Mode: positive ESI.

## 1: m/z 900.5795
146.9794 34
216.9222 31
226.9485 14
250.1929 15
362.9282 13
548.3231 14
649.5057 18
723.4349 13 C41H65NaO7P+
773.5160 38
774.5218 16
832.5833 100
833.5848 23
896.5366 12
897.8389 12
Which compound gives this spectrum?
Ion formula probably C49H84NNaO10P+. Another ion of the same compound would help confirm this. Observed at 7.4 min.

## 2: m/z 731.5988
158.9627 9
183.0681 8
184.0721 100 C5H15NO4P+
185.8895 10
216.9179 22
226.9439 13
310.8031 9
344.8715 8
348.2441 10
403.9374 9
466.8037 11
594.7630 11
681.1175 9
687.4606 9
What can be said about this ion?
Ion formula probably C41H84N2O6P+. A better scan would help confirm this. Observed at 7.4 min.

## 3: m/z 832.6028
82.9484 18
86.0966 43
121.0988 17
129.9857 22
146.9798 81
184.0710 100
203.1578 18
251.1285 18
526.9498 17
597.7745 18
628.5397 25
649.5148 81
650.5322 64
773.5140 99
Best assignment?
Ion formula probably C47H88KNO6P+. Another ion of the same compound would help confirm this. Observed at 7.3 min.

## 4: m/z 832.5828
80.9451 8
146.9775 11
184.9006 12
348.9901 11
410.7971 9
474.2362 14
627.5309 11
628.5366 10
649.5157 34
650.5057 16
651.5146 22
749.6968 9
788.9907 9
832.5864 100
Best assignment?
Tentatively the lipid PC O-38:5;O (C46H84NO8P, [M+Na]+). Observed at 7.3 min.

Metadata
Species: Homo sapiens
Acquired on: maXis
Preparation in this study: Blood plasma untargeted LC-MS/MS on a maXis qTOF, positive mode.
Material: blood plasma
Treatment: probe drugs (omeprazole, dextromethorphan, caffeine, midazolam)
Clinical group: before antibiotics
Method: LC-MS/MS positive mode maXis
Time: 060 min after dosing
Dataset: INN - Drug Metabolism Blood
Repository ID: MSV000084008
